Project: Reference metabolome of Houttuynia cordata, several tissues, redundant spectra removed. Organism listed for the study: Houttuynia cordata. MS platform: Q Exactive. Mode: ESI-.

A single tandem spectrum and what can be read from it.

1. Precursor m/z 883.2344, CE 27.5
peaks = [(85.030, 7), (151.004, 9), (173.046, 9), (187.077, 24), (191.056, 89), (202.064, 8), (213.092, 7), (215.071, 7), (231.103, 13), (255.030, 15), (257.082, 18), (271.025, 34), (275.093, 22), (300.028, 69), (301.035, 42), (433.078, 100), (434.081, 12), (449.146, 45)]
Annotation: Small ions: 85.030 C4H5O2-.
